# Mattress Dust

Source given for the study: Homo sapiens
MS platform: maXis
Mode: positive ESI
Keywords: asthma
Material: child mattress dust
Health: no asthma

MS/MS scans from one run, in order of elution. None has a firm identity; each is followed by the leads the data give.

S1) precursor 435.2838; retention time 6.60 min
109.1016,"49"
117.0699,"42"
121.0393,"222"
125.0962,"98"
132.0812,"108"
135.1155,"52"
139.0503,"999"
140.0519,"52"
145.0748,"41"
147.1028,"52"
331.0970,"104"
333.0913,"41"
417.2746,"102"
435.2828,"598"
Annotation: Ion C24H39N2O5+, likely [M+H]+ of C24H38N2O5; structure open. Confidence 0.80.
Peaks:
  109.1016: C8H13+
  117.0699: C9H9+
  121.0393: C6H5N2O+
  125.0962: C8H13O+
  132.0812: C9H10N+
  135.1155: C10H15+
  139.0503: C6H7N2O2+
  145.0748: C9H9N2+
  147.1028: C7H15O3+
  417.2746: C24H37N2O4+ (H2O lost)
  435.2828: precursor
Possible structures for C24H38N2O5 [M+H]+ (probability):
  O=C(O)CCCCCCCCCCCCCCCCC(=O)Nc1ncccc1C(=O)O (in silico): 11%
  not listed: 89%

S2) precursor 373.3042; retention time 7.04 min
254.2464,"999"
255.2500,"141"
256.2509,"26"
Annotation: [M+H]+ of C20H40N2O4; probably CCCCCCCCCCCCCC(=O)NCCN(CCO)CC(=O)O or a near isomer. Confidence 0.81.
Peaks:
  254.2464: C16H32NO+
Possible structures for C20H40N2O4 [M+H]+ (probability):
  CCCCCCCCCCCCCC(=O)NCCN(CCO)CC(=O)O: 81%
  not listed: 19%

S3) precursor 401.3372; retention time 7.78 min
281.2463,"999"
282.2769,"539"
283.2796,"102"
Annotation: Tentatively CCCCCCCCCCCCCCCC(=O)NCCN(CCO)CC(=O)O or a related isomer (C22H44N2O4, [M+H]+). Confidence 0.61.
Peaks:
  281.2463: C18H33O2+
  282.2769: C18H36NO+
Possible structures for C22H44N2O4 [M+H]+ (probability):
  CCCCCCCCCCCCCCCC(=O)NCCN(CCO)CC(=O)O: 61%
  not listed: 39%

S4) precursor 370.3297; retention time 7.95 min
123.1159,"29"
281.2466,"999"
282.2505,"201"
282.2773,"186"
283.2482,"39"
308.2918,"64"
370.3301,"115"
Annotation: Ion C22H44NO3+, likely [M]+ of C22H44NO3; structure open. Confidence 0.81.
Peaks:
  281.2466: C18H33O2+ (C4H11NO lost)
  282.2773: C18H36NO+ (C4H8O2 lost)
  308.2918: C20H38NO+ (C2H6O2 lost)
  370.3301: precursor
Possible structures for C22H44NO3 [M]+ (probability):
  CCCCCCC=CCCCCCCCC(=O)OCC[N+](C)(C)CCO (in silico): 19%
  not listed: 81%

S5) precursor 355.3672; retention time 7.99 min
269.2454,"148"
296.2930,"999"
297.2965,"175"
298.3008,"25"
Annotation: Tentatively 3-(hexadecanoylamino)propyl-trimethylazanium, CCCCCCCCCCCCCCCC(=O)NCCC[N+](C)(C)C or a related isomer (C22H47N2O, [M]+). Confidence 0.51.
Peaks:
  296.2930: C19H38NO+ (C3H9N lost)
Possible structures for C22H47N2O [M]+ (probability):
  3-(hexadecanoylamino)propyl-trimethylazanium, CCCCCCCCCCCCCCCC(=O)NCCC[N+](C)(C)C: 51%
  not listed: 49%

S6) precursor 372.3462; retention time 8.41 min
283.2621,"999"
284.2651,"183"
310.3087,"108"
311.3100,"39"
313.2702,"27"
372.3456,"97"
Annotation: Ion C22H46NO3+, likely [M+H]+ of C22H45NO3; structure open. Confidence 0.82.
Peaks:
  283.2621: C18H35O2+ (C4H11NO lost)
  310.3087: C20H40NO+ (C2H6O2 lost)
  372.3456: precursor
Possible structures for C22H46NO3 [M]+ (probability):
  2-hexadecanoyloxyethyl-(2-hydroxyethyl)-dimethylazanium, CCCCCCCCCCCCCCCC(=O)OCC[N+](C)(C)CCO: 11%
  not listed: 89%

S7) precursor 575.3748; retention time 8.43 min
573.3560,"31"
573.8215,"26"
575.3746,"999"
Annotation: Tentative composition C28H56NaO10+. A better scan would help confirm this.

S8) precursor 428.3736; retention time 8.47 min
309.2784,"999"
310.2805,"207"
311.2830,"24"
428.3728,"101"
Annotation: Tentatively CCCCCCCCC=CCCCCCCCC(=O)OCC[N+](C)(CCO)CCO or a related isomer (C25H50NO4, [M]+). Confidence 0.59.
Peaks:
  309.2784: C20H37O2+
  428.3728: precursor
Possible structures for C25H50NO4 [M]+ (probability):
  CCCCCCCCC=CCCCCCCCC(=O)OCC[N+](C)(CCO)CCO: 59%
  not listed: 41%

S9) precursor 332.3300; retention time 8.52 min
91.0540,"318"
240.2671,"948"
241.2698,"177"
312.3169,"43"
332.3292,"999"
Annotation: Tentatively dodecyl-[(4-ethylphenyl)methyl]-dimethylazanium, CCCCCCCCCCCC[N+](C)(C)Cc1ccc(CC)cc1 or a related isomer (C23H42N, [M]+). A better scan would help confirm this. Confidence 0.54.
Peaks:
  91.0540: C7H7+
  240.2671: C16H34N+ (C7H8 lost)
  332.3292: precursor
Possible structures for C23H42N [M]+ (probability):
  dodecyl-[(4-ethylphenyl)methyl]-dimethylazanium, CCCCCCCCCCCC[N+](C)(C)Cc1ccc(CC)cc1: 54%
  not listed: 46%

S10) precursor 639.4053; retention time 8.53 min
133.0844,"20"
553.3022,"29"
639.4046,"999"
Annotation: [M+Na]+ of C33H60O10; probably Nonoxynol-9, CCCCCCCCCc1ccc(OCCOCCOCCOCCOCCOCCOCCOCCOCCO)cc1 or a near isomer. A better scan would help confirm this. Confidence 0.76.
Peaks:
  133.0844: C6H13O3+
  553.3022: C27H46NaO10+ (C6H14 lost)
  639.4046: precursor
Possible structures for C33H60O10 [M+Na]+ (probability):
  Nonoxynol-9, CCCCCCCCCc1ccc(OCCOCCOCCOCCOCCOCCOCCOCCOCCO)cc1: 35%
  not listed: 65%

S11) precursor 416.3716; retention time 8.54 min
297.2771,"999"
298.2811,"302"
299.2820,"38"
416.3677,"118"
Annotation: Tentative composition C24H50NO4+. Confidence 0.75.
Peaks:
  297.2771: C19H37O2+
Possible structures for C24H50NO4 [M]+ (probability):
  CCCCCCCCCCCCCCCCC(=O)OCC[N+](C)(CCO)CCO (in silico): 11%
  not listed: 89%

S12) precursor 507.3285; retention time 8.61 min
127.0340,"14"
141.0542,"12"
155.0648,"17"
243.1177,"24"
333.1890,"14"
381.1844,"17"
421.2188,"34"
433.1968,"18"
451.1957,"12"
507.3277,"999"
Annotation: [M+H]+ of C29H46O7; best candidate, uncertain: CCCCCCCC(=O)OC1CCC2(C)OC2C(O)C2=C(C)C(=O)OC2(OC)CC(C)=CCCC1C. Confidence 0.51.
Peaks:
  141.0542: C7H9O3+
  243.1177: C19H15+
  333.1890: C16H29O7+
  421.2188: C23H33O7+ (C6H14 lost)
  507.3277: precursor
Possible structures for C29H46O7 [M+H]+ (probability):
  CCCCCCCC(=O)OC1CCC2(C)OC2C(O)C2=C(C)C(=O)OC2(OC)CC(C)=CCCC1C: 51%
  not listed: 49%

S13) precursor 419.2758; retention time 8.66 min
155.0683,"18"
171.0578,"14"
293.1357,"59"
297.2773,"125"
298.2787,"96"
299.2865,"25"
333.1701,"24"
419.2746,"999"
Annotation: Tentative composition C23H40NaO5+. This ion alone may not settle the call. Confidence 0.67.
Peaks:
  293.1357: C14H22NaO5+
  297.2773: C19H37O2+
  333.1701: C17H26NaO5+ (C6H14 lost)
  419.2746: precursor

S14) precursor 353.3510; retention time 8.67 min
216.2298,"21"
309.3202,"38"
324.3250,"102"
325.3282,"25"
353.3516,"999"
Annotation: Ion C22H45N2O+, likely [M+H]+ of C22H44N2O; structure open. Confidence 0.76.
Peaks:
  216.2298: C13H30NO+
  324.3250: C21H42NO+ (CH3N lost)
  353.3516: precursor
Possible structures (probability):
  2-(2-heptadecyl-4,5-dihydroimidazol-1-yl)ethanol, CCCCCCCCCCCCCCCCCC1=NCCN1CCO as [M+H]+: 43%
  CCCCCCCCCCCCCCCC1=NCC[N+]1(CC)CCO as [M]+: 4%
  not listed: 53%

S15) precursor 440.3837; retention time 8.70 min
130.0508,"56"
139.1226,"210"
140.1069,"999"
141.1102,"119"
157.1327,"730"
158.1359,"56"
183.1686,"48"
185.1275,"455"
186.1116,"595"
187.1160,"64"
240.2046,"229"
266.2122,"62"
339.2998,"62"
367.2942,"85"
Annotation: Tentatively CCCCCCCCCCCC(=O)NC(CCC(=O)NCCCC)C(=O)NCCCC or a related isomer (C25H49N3O3, [M+H]+). Confidence 0.59.
Peaks:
  130.0508: C5H8NO3+
  139.1226: C8H15N2+
  140.1069: C8H14NO+
  157.1327: C8H17N2O+
  185.1275: C9H17N2O2+
  186.1116: C9H16NO3+
  240.2046: C13H26N3O+
  266.2122: C16H28NO2+
  339.2998: C20H39N2O2+
  367.2942: C21H39N2O3+ (C4H11N lost)
Possible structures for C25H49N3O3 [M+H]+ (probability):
  CCCCCCCCCCCC(=O)NC(CCC(=O)NCCCC)C(=O)NCCCC: 59%
  not listed: 41%

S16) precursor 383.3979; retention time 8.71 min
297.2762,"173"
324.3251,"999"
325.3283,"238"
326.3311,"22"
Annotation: Tentatively trimethyl-[3-(octadecanoylamino)propyl]azanium, CCCCCCCCCCCCCCCCCC(=O)NCCC[N+](C)(C)C or a related isomer (C24H51N2O, [M]+). Confidence 0.51.
Peaks:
  324.3251: C21H42NO+ (C3H9N lost)
Possible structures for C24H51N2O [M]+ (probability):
  trimethyl-[3-(octadecanoylamino)propyl]azanium, CCCCCCCCCCCCCCCCCC(=O)NCCC[N+](C)(C)C: 42%
  trimethyl-[2-[methyl(octadecanoyl)amino]ethyl]azanium, CCCCCCCCCCCCCCCCCC(=O)N(C)CC[N+](C)(C)C: 4%
  not listed: 54%

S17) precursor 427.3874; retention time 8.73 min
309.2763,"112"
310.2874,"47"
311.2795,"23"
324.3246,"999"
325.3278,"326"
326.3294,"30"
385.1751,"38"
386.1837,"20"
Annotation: Tentatively carboxymethyl-dimethyl-[3-(octadecanoylamino)propyl]azanium, CCCCCCCCCCCCCCCCCC(=O)NCCC[N+](C)(C)CC(=O)[O-] or a related isomer (C25H50N2O3, [M+H]+). Confidence 0.68.
Peaks:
  309.2763: C20H37O2+
  324.3246: C21H42NO+
Possible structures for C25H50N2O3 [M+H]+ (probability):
  carboxymethyl-dimethyl-[3-(octadecanoylamino)propyl]azanium, CCCCCCCCCCCCCCCCCC(=O)NCCC[N+](C)(C)CC(=O)[O-]: 68%
  CC(C)CCCCCCCCCCCCCCC(=O)NCCC[N+](C)(C)CC(=O)[O-]: 6%
  not listed: 26%

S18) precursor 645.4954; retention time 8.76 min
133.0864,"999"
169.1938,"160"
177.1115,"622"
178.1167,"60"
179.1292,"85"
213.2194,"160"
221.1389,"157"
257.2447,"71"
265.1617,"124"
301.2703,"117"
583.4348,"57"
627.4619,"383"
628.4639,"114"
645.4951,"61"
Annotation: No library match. Tentative formulas, best first: C35H70N2O6P+ (96% of fragment height). Small ions: 169.1938 C12H25+.

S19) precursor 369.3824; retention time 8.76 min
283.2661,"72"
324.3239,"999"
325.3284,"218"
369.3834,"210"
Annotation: [M+H]+ of C23H48N2O; probably Stearamidopropyl dimethylamine, CCCCCCCCCCCCCCCCCC(=O)NCCCN(C)C or a near isomer. Confidence 0.80.
Peaks:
  324.3239: C21H42NO+ (C2H7N lost)
  369.3834: precursor
Possible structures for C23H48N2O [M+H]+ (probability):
  Stearamidopropyl dimethylamine, CCCCCCCCCCCCCCCCCC(=O)NCCCN(C)C: 80%
  not listed: 20%

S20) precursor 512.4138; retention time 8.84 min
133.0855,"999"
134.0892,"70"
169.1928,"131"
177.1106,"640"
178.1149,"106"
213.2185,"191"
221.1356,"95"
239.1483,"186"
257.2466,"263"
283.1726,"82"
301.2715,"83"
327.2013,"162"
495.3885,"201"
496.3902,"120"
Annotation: Tentatively Dodecylheptaglycol, CCCCCCCCCCCCOCCOCCOCCOCCOCCOCCOCCO or a related isomer (C26H54O8, [M+NH4]+). Confidence 0.64.
Peaks:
  133.0855: C6H13O3+
  177.1106: C8H17O4+
  221.1356: C10H21O5+
  239.1483: C10H23O6+
  257.2466: C16H33O2+
  283.1726: C12H27O7+
  327.2013: C14H31O8+
  495.3885: C26H55O8+ (NH3 lost)
Possible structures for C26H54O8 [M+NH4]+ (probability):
  Dodecylheptaglycol, CCCCCCCCCCCCOCCOCCOCCOCCOCCOCCOCCO: 64%
  not listed: 36%

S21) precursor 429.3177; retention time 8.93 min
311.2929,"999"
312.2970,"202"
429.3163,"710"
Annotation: Tentatively Laureth-5, CCCCCCCCCCCCOCCOCCOCCOCCOCCO or a related isomer (C22H46O6, [M+Na]+). Likely class: Organooxygen compounds. This ion alone may not settle the call. Confidence 0.54.
Peaks:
  311.2929: C20H39O2+
  429.3163: precursor

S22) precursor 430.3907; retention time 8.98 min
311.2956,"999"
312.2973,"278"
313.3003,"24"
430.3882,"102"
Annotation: Tentatively bis(2-hydroxyethyl)-methyl-(2-octadecanoyloxyethyl)azanium, CCCCCCCCCCCCCCCCCC(=O)OCC[N+](C)(CCO)CCO or a related isomer (C25H52NO4, [M]+). Confidence 0.62.
Peaks:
  311.2956: C20H39O2+
  430.3882: precursor
Possible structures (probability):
  bis(2-hydroxyethyl)-methyl-(2-octadecanoyloxyethyl)azanium, CCCCCCCCCCCCCCCCCC(=O)OCC[N+](C)(CCO)CCO as [M]+: 62%
  2-(2-prop-2-enoxyethoxy)ethyl octadecanoate, C=CCOCCOCCOC(=O)CCCCCCCCCCCCCCCCC as [M+NH4]+: 4%
  2-[2-[2-(methylamino)ethoxy]ethoxy]ethyl octadecanoate, CCCCCCCCCCCCCCCCCC(=O)OCCOCCOCCNC as [M+H]+: 3%
  not listed: 31%

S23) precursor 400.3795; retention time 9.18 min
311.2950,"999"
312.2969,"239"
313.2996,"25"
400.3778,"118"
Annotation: Tentatively 2-hydroxyethyl-dimethyl-(2-octadecanoyloxyethyl)azanium, CCCCCCCCCCCCCCCCCC(=O)OCC[N+](C)(C)CCO or a related isomer (C24H50NO3, [M]+). Confidence 0.59.
Peaks:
  311.2950: C20H39O2+ (C4H11NO lost)
  400.3778: precursor
Possible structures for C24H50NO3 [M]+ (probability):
  2-hydroxyethyl-dimethyl-(2-octadecanoyloxyethyl)azanium, CCCCCCCCCCCCCCCCCC(=O)OCC[N+](C)(C)CCO: 59%
  not listed: 41%

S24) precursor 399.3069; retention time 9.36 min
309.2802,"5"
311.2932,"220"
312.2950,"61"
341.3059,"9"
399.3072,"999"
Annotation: Tentatively 2-[2-[2-(2-tridecan-7-yloxyethoxy)ethoxy]ethoxy]ethanol, CCCCCCC(CCCCCC)OCCOCCOCCOCCO or a related isomer (C21H44O5, [M+Na]+). This ion alone may not settle the call. Confidence 0.51.
Peaks:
  311.2932: C20H39O2+ (CH5NaO3 lost)
  341.3059: C21H41O3+ (H3NaO2 lost)
  399.3072: precursor

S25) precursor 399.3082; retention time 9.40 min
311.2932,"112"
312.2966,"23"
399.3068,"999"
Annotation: Tentatively 2-[2-[2-(2-tridecan-7-yloxyethoxy)ethoxy]ethoxy]ethanol, CCCCCCC(CCCCCC)OCCOCCOCCOCCO or a related isomer (C21H44O5, [M+Na]+). This ion alone may not settle the call. Confidence 0.52.
Peaks:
  311.2932: C20H39O2+ (CH5NaO3 lost)
  399.3068: precursor

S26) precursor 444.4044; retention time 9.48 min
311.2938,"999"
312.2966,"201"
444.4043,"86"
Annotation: Tentative composition C26H54NO4+. Confidence 0.68.
Peaks:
  311.2938: C20H39O2+
  444.4043: precursor
Possible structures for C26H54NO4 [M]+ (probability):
  CCCCCCCCCCCCCCCCCC(=O)OCC[N+](C)(C)CCOCCO (in silico): 11%
  not listed: 89%

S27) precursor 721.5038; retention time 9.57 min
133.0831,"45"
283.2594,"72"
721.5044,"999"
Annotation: Tentative composition C36H74NaO12+. This ion alone may not settle the call.

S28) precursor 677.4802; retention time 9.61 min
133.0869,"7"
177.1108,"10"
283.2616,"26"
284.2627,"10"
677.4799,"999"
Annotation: Ion C34H70NaO11+, likely [M+Na]+ of C34H70O11; structure open. This ion alone may not settle the call. Confidence 0.89.
Peaks:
  133.0869: C6H13O3+
  177.1108: C8H17O4+
  283.2616: C18H35O2+
  677.4799: precursor

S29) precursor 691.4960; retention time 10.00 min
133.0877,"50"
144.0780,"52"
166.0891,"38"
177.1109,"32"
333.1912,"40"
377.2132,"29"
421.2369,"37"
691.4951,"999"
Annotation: Ion C35H72NaO11+, likely [M+Na]+ of C35H72O11; structure open. Confidence 0.79.
Peaks:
  133.0877: C6H13O3+
  177.1109: C8H17O4+
  421.2369: C18H38NaO9+
  691.4951: precursor
Possible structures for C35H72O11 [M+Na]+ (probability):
  CCCCCCCCCCCCCCCOCCOCCOCCOCCOCCOCCOCCOCCOCCOCCO: 45%
  CCCCCCCCCCCCCOCCOCCOCCOCCOCCOCCOCCOCCOCCOCCOCC: 9%
  CCCCCCCCCCCCOCC(C)OCC(C)OCC(C)OCCOCCOCCOCCOCCOCCOCCO: 5%
  not listed: 41%
